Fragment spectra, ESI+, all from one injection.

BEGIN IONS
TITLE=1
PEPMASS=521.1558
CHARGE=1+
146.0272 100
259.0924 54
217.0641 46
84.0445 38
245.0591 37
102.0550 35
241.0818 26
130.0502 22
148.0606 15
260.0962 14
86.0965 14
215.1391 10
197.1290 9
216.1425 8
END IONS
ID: Low-mass fragments fit 148.0606 C5H10NO4+, 130.0502 C5H8NO3+, 102.0550 C4H8NO2+, 86.0965 C5H12N+, 84.0445 C4H6NO+. Often a marker: 84.0445 (glutamate or glutamine fragment); isomers are possible. Candidate ion formulas, none certain: C22H30N2NaO9S+ 0.09. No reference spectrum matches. Elutes at 0.8 min.

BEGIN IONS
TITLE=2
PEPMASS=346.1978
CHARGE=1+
86.0965 100 C5H12N+
72.0810 34 C4H10N+
229.1183 17 C10H17N2O4+
201.1238 13 C9H17N2O3+
233.1132 12 C9H17N2O5+
70.0654 11 C4H8N+
183.1131 10 C9H15N2O2+
187.1080 7 C8H15N2O3+
118.0863 6 C5H12NO2+
87.0998 6
84.0809 4 C5H10N+
69.0702 4 C5H9+
129.1024 4
215.1028 4
END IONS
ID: [M+H]+ of C15H27N3O6; a weak lead is Ile-Asp-Val, CCC(C)C(N)C(=O)NC(CC(=O)O)C(=O)NC(C(=O)O)C(C)C or something close to it. Elutes at 2.2 min.
Candidates for C15H27N3O6 [M+H]+, with the chance of each: Ile-Asp-Val, CCC(C)C(N)C(=O)NC(CC(=O)O)C(=O)NC(C(=O)O)C(C)C: 48%; Leu-Asp-Val, CC(C)CC(N)C(=O)NC(CC(=O)O)C(=O)NC(C(=O)O)C(C)C: 17%; none of these: 35%

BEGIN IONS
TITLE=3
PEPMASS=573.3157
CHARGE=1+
70.0654 100 C4H8N+
86.0965 39 C5H12N+
120.0809 23 C8H10N+
129.1024 21 C6H13N2O+
84.0809 17 C5H10N+
72.0810 14 C4H10N+
217.1335 12 C13H17N2O+
169.1083 11 C7H13N4O+
110.0713 9 C5H8N3+
155.0815 9 C7H11N2O2+
112.0870 9 C5H10N3+
84.0445 8 C4H6NO+
127.0867 7 C6H11N2O+
226.1183 6 C10H16N3O3+
END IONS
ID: [M+H]+ of C27H40N8O6; a weak lead is NC(N)=NCCCC(N)C(=O)NCC(=O)N1CCCC1C(=O)NC(Cc1ccccc1)C(=O)N1CCCC1C(=O)O or something close to it. This scan alone may not settle the call. Elutes at 2.4 min.

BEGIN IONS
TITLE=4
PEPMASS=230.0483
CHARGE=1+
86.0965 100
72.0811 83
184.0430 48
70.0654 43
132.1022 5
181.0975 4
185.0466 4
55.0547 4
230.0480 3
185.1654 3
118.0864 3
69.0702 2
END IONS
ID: Best ion formula, uncertain: C9H12NO4S+. This spectrum alone may not be enough to confirm it. Elutes at 2.5 min.

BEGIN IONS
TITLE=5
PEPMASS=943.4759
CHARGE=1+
70.0654 100 C4H8N+
284.1240 37 C12H18N3O5+
155.0816 28 C7H11N2O2+
86.0965 25 C5H12N+
230.1134 18 C9H16N3O4+
72.0810 16 C4H10N+
129.1024 15 C6H13N2O+
127.0867 14 C6H11N2O+
186.1239 13 C8H16N3O2+
84.0809 13 C5H10N+
86.0601 11 C4H8NO+
397.2086 9
187.0717 7 C7H11N2O4+
197.1291 7 C10H17N2O2+
END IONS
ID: Best ion formula, uncertain: C40H67N10O16+. Elutes at 2.5 min.

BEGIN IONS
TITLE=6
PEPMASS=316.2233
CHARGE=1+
86.0964 100 C5H12N+
157.1335 39 C8H17N2O+
70.0654 39 C4H8N+
116.0707 33 C5H10NO2+
185.1286 17 C9H17N2O2+
112.0758 12 C6H10NO+
140.0708 12 C7H10NO2+
132.1021 11 C6H14NO2+
195.0881 9
188.0708 6
203.1396 6 C9H19N2O3+
159.0916 5 C10H11N2+
84.0808 5 C5H10N+
120.0810 5 C8H10N+
END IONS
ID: [M+H]+ of C15H29N3O4; a weak lead is Ala-Leu-Ile, CCC(C)C(NC(=O)C(CC(C)C)NC(=O)C(C)N)C(=O)O or something close to it. Elutes at 2.6 min.

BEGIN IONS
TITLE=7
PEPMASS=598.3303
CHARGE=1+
70.0654 100 C4H8N+
86.0965 57 C5H12N+
129.1024 24 C6H13N2O+
72.0810 18 C4H10N+
84.0809 18 C5H10N+
120.0808 14 C8H10N+
110.0714 13 C5H8N3+
116.0708 12 C5H10NO2+
169.1335 9 C9H17N2O+
155.0816 7 C7H11N2O2+
91.8892 7
84.0445 6 C4H6NO+
136.0760 6 C8H10NO+
598.3311 6 precursor
END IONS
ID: Best ion formula, uncertain: C28H45N7NaO6+. This ion alone may not settle the call. Elutes at 2.7 min.

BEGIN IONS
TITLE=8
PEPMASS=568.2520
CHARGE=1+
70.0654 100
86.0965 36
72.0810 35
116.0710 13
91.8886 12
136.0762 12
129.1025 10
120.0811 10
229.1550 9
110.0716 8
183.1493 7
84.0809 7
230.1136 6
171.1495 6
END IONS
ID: Low-mass fragments fit 171.1495 C9H19N2O+, 136.0762 C8H10NO+, 129.1025 C6H13N2O+, 120.0811 C8H10N+, 116.0710 C5H10NO2+, 110.0716 C5H8N3+, 86.0965 C5H12N+, 84.0809 C5H10N+, 72.0810 C4H10N+, 70.0654 C4H8N+. Often a marker: 86.0965 (leucine or isoleucine immonium), 70.0654 (proline immonium); isomers are possible. No formula scored well. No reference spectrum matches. Elutes at 3.0 min.

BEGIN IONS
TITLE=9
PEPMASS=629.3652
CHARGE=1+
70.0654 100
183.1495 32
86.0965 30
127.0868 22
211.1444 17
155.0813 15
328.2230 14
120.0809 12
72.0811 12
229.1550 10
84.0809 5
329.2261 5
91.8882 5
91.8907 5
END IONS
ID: Low-mass fragments fit 155.0813 C7H11N2O2+, 127.0868 C6H11N2O+, 120.0809 C8H10N+, 86.0965 C5H12N+, 84.0809 C5H10N+, 72.0811 C4H10N+, 70.0654 C4H8N+. Often a marker: 86.0965 (leucine or isoleucine immonium), 70.0654 (proline immonium); isomers are possible. Candidate ion formulas, none certain: C31H53N2O11+ 0.16; C32H49N6O7+ 0.13. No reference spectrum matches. Elutes at 3.2 min.

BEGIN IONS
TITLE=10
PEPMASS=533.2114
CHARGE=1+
229.1546 100 C11H21N2O3+
70.0654 80 C4H8N+
146.0272 18 C5H8NO2S+
230.1582 14
86.0965 10 C5H12N+
229.0641 8
72.0810 6 C4H10N+
277.0676 5
129.1024 4 C6H13N2O+
287.6814 4
120.0807 3
247.1111 3
342.8202 3
343.7741 3
END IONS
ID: Best ion formula, uncertain: C22H37N4O7S2+. Elutes at 3.3 min.

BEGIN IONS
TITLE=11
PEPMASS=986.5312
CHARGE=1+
70.0654 100 C4H8N+
183.1496 45 C10H19N2O+
155.0816 44 C7H11N2O2+
217.1335 41 C13H17N2O+
136.0760 19 C8H10NO+
365.2175 16
252.1343 15 C12H18N3O3+
337.2230 15
120.0810 14 C8H10N+
72.0809 12 C4H10N+
211.1445 11 C11H19N2O2+
918.1709 10
63.0614 9
497.7132 9
END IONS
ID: [M+H]+ of C51H71N9O11; a weak lead is CCC(C)C(NC(=O)C1CCCN1C(=O)CNC(=O)C1CCCN1C(=O)C(Cc1ccccc1)NC(=O)C1CCCN1C(=O)C(Cc1ccc(O)cc1)NC(=O)C(N)C(C)C)C(=O)N1CCCC1C(=O)O or something close to it. Elutes at 3.3 min.
Candidates for C51H71N9O11 [M+H]+, with the chance of each: CCC(C)C(NC(=O)C1CCCN1C(=O)CNC(=O)C1CCCN1C(=O)C(Cc1ccccc1)NC(=O)C1CCCN1C(=O)C(Cc1ccc(O)cc1)NC(=O)C(N)C(C)C)C(=O)N1CCCC1C(=O)O: 35%; none of these: 65%

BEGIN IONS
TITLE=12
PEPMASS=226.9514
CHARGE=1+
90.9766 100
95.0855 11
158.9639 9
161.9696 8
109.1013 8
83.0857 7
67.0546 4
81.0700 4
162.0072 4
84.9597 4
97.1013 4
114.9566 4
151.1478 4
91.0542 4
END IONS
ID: No formula scored well. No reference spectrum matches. Elutes at 4.9 min.

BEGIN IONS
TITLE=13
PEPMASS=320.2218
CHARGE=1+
120.0810 100 C8H10N+
166.0863 54 C9H12NO2+
121.0842 11
167.0901 7
107.9670 6
218.2246 5
261.0128 5
64.9777 4
90.9766 4
65.9010 4
114.9384 4
END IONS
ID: Best ion formula, uncertain: C19H30NO3+. This spectrum alone may not be enough to confirm it. Elutes at 5.2 min.

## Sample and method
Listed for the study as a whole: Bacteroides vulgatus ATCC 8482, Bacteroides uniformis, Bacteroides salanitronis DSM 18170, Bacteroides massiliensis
Acquired on: Q Exactive
Study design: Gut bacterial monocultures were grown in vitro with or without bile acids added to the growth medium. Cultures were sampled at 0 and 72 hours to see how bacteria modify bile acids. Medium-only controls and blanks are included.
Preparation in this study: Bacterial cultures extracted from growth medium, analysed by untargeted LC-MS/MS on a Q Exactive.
Time: 0 h
Strain: G010509575 | Faecalibacterium Prausnitzii ATCC 27768
Material: bacterial culture
Treatment: bile acids added
Study: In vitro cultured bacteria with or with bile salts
Keywords: Bile acids, Mono-culture
MassIVE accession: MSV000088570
